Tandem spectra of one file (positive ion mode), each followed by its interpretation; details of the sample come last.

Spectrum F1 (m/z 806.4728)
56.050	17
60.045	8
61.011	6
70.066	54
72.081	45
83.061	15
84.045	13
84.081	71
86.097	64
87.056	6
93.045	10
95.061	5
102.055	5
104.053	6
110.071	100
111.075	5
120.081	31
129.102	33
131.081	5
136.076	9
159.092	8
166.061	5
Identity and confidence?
Small ions: 120.081 C8H10N+, 110.071 C5H8N3+, 86.097 C5H12N+, 84.081 C5H10N+, 83.061 C4H7N2+, 72.081 C4H10N+, 70.066 C4H8N+, 56.050 C3H6N+. Often a marker: 120.081 (phenylalanine immonium), 110.071 (histidine immonium), 86.097 (leucine or isoleucine immonium); isomers are possible. Elutes at 149 s.

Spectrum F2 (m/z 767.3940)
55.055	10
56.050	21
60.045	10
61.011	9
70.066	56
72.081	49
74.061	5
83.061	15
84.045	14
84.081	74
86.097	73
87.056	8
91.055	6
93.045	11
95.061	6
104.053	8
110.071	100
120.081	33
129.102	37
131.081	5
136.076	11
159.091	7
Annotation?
Small ions: 120.081 C8H10N+, 110.071 C5H8N3+, 86.097 C5H12N+, 84.081 C5H10N+, 83.061 C4H7N2+, 72.081 C4H10N+, 70.066 C4H8N+, 56.050 C3H6N+. Often a marker: 120.081 (phenylalanine immonium), 110.071 (histidine immonium), 86.097 (leucine or isoleucine immonium); isomers are possible. Elutes at 149 s.

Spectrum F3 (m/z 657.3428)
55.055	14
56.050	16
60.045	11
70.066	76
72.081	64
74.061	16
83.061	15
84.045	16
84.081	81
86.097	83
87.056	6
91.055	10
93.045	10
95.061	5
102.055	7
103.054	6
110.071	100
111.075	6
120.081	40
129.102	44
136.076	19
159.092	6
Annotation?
Small ions: 120.081 C8H10N+, 110.071 C5H8N3+, 86.097 C5H12N+, 84.081 C5H10N+, 74.061 C3H8NO+, 72.081 C4H10N+, 70.066 C4H8N+, 56.050 C3H6N+. Often a marker: 120.081 (phenylalanine immonium), 110.071 (histidine immonium), 86.097 (leucine or isoleucine immonium); isomers are possible. Elutes at 150 s.

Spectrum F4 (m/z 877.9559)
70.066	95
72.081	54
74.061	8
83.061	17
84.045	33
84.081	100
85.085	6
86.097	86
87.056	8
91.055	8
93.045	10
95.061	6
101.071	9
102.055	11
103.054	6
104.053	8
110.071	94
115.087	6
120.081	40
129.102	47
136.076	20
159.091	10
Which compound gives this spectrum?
Small ions: 120.081 C8H10N+, 110.071 C5H8N3+, 86.097 C5H12N+, 84.081 C5H10N+, 84.045 C4H6NO+, 83.061 C4H7N2+, 72.081 C4H10N+, 70.066 C4H8N+. Often a marker: 120.081 (phenylalanine immonium), 110.071 (histidine immonium), 86.097 (leucine or isoleucine immonium); isomers are possible. Elutes at 150 s.

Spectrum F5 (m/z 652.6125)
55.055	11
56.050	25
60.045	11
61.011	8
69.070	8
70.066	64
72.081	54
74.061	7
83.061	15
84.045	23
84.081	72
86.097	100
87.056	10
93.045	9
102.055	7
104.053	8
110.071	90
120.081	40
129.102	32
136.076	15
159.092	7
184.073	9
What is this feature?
Small ions: 120.081 C8H10N+, 110.071 C5H8N3+, 86.097 C5H12N+, 84.081 C5H10N+, 84.045 C4H6NO+, 72.081 C4H10N+, 70.066 C4H8N+, 56.050 C3H6N+. Often a marker: 120.081 (phenylalanine immonium), 110.071 (histidine immonium), 84.081 (lysine or pipecolate immonium); isomers are possible. Elutes at 151 s.

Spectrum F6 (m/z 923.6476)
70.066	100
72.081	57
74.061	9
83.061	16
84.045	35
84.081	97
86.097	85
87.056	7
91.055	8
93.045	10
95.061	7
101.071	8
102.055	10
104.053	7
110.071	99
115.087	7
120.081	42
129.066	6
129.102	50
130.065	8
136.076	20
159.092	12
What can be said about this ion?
Small ions: 120.081 C8H10N+, 110.071 C5H8N3+, 86.097 C5H12N+, 84.081 C5H10N+, 84.045 C4H6NO+, 83.061 C4H7N2+, 72.081 C4H10N+, 70.066 C4H8N+. Often a marker: 120.081 (phenylalanine immonium), 110.071 (histidine immonium), 86.097 (leucine or isoleucine immonium); isomers are possible. Elutes at 151 s.

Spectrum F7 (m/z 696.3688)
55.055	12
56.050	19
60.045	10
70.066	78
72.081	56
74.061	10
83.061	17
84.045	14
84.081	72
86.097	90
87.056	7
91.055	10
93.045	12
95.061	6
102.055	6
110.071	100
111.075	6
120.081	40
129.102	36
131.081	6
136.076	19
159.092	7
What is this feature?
Small ions: 120.081 C8H10N+, 110.071 C5H8N3+, 86.097 C5H12N+, 84.081 C5H10N+, 83.061 C4H7N2+, 72.081 C4H10N+, 70.066 C4H8N+, 56.050 C3H6N+. Often a marker: 120.081 (phenylalanine immonium), 110.071 (histidine immonium), 86.097 (leucine or isoleucine immonium); isomers are possible. Elutes at 152 s.

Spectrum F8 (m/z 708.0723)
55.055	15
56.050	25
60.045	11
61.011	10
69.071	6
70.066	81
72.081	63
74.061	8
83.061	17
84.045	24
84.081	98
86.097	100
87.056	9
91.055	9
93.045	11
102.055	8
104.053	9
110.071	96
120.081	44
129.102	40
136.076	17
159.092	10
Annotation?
Small ions: 120.081 C8H10N+, 110.071 C5H8N3+, 86.097 C5H12N+, 84.081 C5H10N+, 84.045 C4H6NO+, 72.081 C4H10N+, 70.066 C4H8N+, 56.050 C3H6N+. Often a marker: 120.081 (phenylalanine immonium), 110.071 (histidine immonium), 84.081 (lysine or pipecolate immonium); isomers are possible. Elutes at 152 s.

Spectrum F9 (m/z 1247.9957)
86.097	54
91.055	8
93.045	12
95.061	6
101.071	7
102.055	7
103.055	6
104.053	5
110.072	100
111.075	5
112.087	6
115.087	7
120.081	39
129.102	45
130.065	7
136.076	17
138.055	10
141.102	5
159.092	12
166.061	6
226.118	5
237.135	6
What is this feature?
Small ions: 159.092 C10H11N2+, 130.065 C9H8N+, 120.081 C8H10N+, 115.087 C5H11N2O+, 110.072 C5H8N3+, 93.045 C5H5N2+, 91.055 C7H7+, 86.097 C5H12N+. Often a marker: 120.081 (phenylalanine immonium), 110.072 (histidine immonium); isomers are possible. Elutes at 153 s.

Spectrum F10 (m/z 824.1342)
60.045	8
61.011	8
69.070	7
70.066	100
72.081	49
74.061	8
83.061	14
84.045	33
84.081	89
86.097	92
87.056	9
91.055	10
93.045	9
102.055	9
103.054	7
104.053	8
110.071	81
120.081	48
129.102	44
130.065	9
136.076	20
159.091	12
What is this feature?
Small ions: 120.081 C8H10N+, 110.071 C5H8N3+, 86.097 C5H12N+, 84.081 C5H10N+, 84.045 C4H6NO+, 83.061 C4H7N2+, 72.081 C4H10N+, 70.066 C4H8N+. Often a marker: 120.081 (phenylalanine immonium), 110.071 (histidine immonium), 86.097 (leucine or isoleucine immonium); isomers are possible. Elutes at 154 s.

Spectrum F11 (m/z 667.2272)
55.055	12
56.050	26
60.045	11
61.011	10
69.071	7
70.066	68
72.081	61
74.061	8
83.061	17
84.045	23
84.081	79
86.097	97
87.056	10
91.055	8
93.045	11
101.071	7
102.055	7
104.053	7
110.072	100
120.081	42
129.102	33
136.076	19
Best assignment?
Formula candidates: C25H39N4O17+ 0.09. Small ions: 120.081 C8H10N+, 110.072 C5H8N3+, 86.097 C5H12N+, 84.081 C5H10N+, 84.045 C4H6NO+, 72.081 C4H10N+, 70.066 C4H8N+, 56.050 C3H6N+. Often a marker: 120.081 (phenylalanine immonium), 110.072 (histidine immonium), 84.081 (lysine or pipecolate immonium); isomers are possible. Elutes at 155 s.

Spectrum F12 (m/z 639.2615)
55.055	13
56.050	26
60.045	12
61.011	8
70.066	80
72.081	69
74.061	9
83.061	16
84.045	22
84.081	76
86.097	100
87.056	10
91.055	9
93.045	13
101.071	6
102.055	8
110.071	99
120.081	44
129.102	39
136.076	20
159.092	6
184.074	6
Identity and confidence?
Small ions: 120.081 C8H10N+, 110.071 C5H8N3+, 86.097 C5H12N+, 84.081 C5H10N+, 84.045 C4H6NO+, 72.081 C4H10N+, 70.066 C4H8N+, 56.050 C3H6N+. Often a marker: 120.081 (phenylalanine immonium), 110.071 (histidine immonium), 84.081 (lysine or pipecolate immonium); isomers are possible. Elutes at 155 s.

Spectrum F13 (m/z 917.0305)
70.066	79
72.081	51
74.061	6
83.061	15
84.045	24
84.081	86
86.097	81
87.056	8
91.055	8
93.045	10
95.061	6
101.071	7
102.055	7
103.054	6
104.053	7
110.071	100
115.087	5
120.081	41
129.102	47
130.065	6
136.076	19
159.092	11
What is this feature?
Small ions: 120.081 C8H10N+, 110.071 C5H8N3+, 86.097 C5H12N+, 84.081 C5H10N+, 84.045 C4H6NO+, 83.061 C4H7N2+, 72.081 C4H10N+, 70.066 C4H8N+. Often a marker: 120.081 (phenylalanine immonium), 110.071 (histidine immonium), 84.081 (lysine or pipecolate immonium); isomers are possible. Elutes at 157 s.

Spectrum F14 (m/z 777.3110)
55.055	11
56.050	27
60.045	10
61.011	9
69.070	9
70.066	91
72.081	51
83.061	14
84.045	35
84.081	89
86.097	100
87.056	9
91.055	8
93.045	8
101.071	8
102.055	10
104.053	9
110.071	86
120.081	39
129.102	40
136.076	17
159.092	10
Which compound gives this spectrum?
Small ions: 120.081 C8H10N+, 110.071 C5H8N3+, 86.097 C5H12N+, 84.081 C5H10N+, 84.045 C4H6NO+, 72.081 C4H10N+, 70.066 C4H8N+, 56.050 C3H6N+. Often a marker: 120.081 (phenylalanine immonium), 110.071 (histidine immonium), 84.081 (lysine or pipecolate immonium); isomers are possible. Elutes at 157 s.

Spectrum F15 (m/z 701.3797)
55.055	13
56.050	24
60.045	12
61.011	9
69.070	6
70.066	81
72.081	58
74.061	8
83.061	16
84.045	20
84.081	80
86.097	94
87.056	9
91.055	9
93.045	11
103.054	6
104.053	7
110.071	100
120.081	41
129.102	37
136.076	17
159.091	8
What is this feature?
Small ions: 120.081 C8H10N+, 110.071 C5H8N3+, 86.097 C5H12N+, 84.081 C5H10N+, 84.045 C4H6NO+, 72.081 C4H10N+, 70.066 C4H8N+, 56.050 C3H6N+. Often a marker: 120.081 (phenylalanine immonium), 110.071 (histidine immonium), 86.097 (leucine or isoleucine immonium); isomers are possible. Elutes at 157 s.

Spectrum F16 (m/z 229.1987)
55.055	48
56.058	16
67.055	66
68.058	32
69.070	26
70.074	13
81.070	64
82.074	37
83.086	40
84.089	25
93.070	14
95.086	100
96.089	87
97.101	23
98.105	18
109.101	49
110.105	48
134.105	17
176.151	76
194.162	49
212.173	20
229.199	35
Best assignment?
The ion is C13H26NO2+. The selected precursor is its M+1 isotope peak. Elutes at 160 s.

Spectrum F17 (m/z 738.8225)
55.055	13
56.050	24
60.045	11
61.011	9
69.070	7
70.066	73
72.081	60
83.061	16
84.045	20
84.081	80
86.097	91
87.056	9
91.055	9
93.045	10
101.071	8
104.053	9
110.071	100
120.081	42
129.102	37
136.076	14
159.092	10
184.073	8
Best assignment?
Small ions: 120.081 C8H10N+, 110.071 C5H8N3+, 86.097 C5H12N+, 84.081 C5H10N+, 84.045 C4H6NO+, 72.081 C4H10N+, 70.066 C4H8N+, 56.050 C3H6N+. Often a marker: 120.081 (phenylalanine immonium), 110.071 (histidine immonium), 84.081 (lysine or pipecolate immonium); isomers are possible. Elutes at 164 s.

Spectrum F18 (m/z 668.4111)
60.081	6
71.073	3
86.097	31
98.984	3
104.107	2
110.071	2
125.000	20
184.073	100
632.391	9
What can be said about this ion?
Formula candidates: C32H63NO11P+ 0.64; C37H59NNaO8+ 0.31. If right, neutral C32H62NO11P, [M+H]+. Small ions: 86.097 C5H12N+, 60.081 C3H10N+. Elutes at 174 s.

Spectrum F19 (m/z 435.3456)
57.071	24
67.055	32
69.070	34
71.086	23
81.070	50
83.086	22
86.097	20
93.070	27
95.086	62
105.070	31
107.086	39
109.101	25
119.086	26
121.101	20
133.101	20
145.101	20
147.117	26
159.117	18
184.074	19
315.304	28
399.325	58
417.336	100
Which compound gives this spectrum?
Neutral losses: H2O to 417.336, 2 H2O to 399.325. Small ions: 119.086 C9H11+, 107.086 C8H11+, 105.070 C8H9+, 95.086 C7H11+, 93.070 C7H9+, 81.070 C6H9+, 69.070 C5H9+, 67.055 C5H7+. Elutes at 197 s.

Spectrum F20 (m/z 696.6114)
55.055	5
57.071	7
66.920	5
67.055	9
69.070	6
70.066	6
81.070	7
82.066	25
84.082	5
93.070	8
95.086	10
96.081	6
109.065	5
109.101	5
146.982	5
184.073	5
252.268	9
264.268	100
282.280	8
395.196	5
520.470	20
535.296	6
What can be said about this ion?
Formula candidates: C42H82NO6+ 0.74. Small ions: 96.081 C6H10N+, 95.086 C7H11+, 93.070 C7H9+, 82.066 C5H8N+, 81.070 C6H9+, 69.070 C5H9+, 67.055 C5H7+, 57.071 C4H9+. Elutes at 260 s.

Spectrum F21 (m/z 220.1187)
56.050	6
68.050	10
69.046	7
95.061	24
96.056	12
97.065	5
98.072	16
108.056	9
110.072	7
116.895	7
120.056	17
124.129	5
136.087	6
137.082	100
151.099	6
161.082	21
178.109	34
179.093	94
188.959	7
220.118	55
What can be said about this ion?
Formula candidates: C10H14N5O+ 0.88. Neutral losses: C2H2O to 178.109. Small ions: 120.056 C6H6N3+, 95.061 C5H7N2+, 69.046 C3H5N2+, 68.050 C4H6N+, 56.050 C3H6N+. Elutes at 297 s.

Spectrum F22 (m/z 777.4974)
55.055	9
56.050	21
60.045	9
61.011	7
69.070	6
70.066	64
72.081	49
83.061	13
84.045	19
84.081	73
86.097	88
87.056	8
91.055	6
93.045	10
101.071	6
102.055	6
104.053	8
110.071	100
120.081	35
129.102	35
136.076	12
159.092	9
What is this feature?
Small ions: 120.081 C8H10N+, 110.071 C5H8N3+, 86.097 C5H12N+, 84.081 C5H10N+, 84.045 C4H6NO+, 72.081 C4H10N+, 70.066 C4H8N+, 56.050 C3H6N+. Often a marker: 120.081 (phenylalanine immonium), 110.071 (histidine immonium), 84.081 (lysine or pipecolate immonium); isomers are possible. Elutes at 345 s.

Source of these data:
Sample origin: Golden Syrian hamster
MS platform: Q Exactive Plus
Preparation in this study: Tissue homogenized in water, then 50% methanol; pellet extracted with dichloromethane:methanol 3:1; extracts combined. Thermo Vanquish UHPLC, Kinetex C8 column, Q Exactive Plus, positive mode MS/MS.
Treatment: antibiotics
Material: spleen
Health: uninfected
Method: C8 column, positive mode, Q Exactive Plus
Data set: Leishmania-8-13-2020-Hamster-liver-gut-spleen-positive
